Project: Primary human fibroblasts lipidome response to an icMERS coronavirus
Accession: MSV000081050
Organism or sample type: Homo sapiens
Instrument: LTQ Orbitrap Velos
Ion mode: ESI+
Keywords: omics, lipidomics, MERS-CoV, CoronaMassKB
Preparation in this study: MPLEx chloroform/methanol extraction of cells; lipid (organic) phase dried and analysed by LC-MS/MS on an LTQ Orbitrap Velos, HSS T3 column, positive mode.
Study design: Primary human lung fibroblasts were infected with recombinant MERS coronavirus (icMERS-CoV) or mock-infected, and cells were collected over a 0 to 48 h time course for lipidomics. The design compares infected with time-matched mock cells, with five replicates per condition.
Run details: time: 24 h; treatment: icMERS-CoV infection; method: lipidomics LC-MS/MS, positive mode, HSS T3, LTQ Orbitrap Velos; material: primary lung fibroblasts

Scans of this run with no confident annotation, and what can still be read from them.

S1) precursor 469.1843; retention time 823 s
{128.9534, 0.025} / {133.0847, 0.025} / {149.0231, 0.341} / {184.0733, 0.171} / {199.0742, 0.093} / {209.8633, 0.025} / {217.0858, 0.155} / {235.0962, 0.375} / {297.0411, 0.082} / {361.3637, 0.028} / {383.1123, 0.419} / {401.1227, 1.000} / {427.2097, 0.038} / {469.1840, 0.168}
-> Tentative composition C26H29O8+.
Assigned peaks: 149.0231 C8H5O3+ | 184.0733 C9H12O4+• | 217.0858 C13H13O3+ | 235.0962 C13H15O4+ | 383.1123 C21H19O7+ loss of C5H10O | 401.1227 C21H21O8+ loss of C5H8 | 469.1840 C26H29O8+ precursor
Possible structures for C26H28O8 [M+H]+ (probability): 0.27 CC1(C)COC(=O)c2ccc(cc2)C(=O)OCC(C)(C)COC(=O)c2ccc(cc2)C(=O)OC1 | 0.18 CC1(C)COC(=O)c2cccc(c2)C(=O)OCC(C)(C)COC(=O)c2cccc(c2)C(=O)OC1 | 0.11 CC1(C)COC(=O)c2ccccc2C(=O)OCC(C)(C)COC(=O)c2ccccc2C(=O)OC1 | 0.09 O=C1OCCCCCOC(=O)c2ccc(cc2)C(=O)OCCCCCOC(=O)c2ccc1cc2 | 0.35 other

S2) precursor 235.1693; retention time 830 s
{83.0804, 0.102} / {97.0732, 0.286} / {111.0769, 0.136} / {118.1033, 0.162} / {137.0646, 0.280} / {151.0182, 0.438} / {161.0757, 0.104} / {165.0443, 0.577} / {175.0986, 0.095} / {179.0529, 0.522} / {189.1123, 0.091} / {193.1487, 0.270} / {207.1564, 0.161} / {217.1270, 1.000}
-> The ion is C15H23O2+. A better scan would help confirm this. Some main peaks are unassigned, so the spectrum may be mixed.

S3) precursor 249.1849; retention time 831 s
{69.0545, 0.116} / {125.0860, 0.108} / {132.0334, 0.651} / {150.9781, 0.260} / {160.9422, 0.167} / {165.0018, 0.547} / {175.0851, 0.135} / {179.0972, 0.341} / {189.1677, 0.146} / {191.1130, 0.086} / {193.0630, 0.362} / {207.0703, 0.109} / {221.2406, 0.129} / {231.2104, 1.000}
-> The ion is C16H25O2+. A better scan would help confirm this. Some main peaks are unassigned, so the spectrum may be mixed.

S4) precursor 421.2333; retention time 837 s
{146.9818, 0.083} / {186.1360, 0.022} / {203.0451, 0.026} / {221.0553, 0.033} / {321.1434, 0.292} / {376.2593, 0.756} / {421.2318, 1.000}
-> The ion is C18H39NaO7P+.

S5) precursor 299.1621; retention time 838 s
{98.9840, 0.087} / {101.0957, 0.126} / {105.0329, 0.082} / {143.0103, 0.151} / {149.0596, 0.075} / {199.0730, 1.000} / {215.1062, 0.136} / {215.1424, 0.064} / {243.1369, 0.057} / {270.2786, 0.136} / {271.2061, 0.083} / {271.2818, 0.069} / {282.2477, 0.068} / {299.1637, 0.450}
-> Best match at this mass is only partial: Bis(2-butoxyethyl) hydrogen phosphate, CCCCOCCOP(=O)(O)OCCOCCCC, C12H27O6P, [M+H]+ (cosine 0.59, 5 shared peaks). Candidate ion formulas, none certain: C12H28O6P+ 0.16.

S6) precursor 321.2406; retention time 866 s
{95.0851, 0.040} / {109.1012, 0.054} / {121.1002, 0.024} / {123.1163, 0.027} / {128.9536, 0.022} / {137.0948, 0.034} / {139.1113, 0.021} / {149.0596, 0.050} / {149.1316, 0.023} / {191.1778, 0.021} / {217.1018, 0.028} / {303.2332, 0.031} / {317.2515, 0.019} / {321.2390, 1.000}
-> Tentative composition C18H34NaO3+. A better scan would help confirm this.

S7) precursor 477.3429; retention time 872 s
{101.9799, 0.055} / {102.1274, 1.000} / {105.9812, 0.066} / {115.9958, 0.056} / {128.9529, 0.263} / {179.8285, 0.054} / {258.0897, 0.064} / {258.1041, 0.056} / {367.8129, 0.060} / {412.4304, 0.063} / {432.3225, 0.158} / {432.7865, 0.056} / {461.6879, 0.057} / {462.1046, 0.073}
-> Precursor loses CH3NO to 432.3225. Low-mass fragments fit 102.1274 C6H16N+.

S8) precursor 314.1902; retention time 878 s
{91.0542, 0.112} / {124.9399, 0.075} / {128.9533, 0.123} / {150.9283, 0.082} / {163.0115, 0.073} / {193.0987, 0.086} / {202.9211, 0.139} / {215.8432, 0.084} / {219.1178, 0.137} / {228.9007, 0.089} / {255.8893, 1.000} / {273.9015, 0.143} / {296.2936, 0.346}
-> Tentative composition C23H24N+. This ion alone may not settle the call.
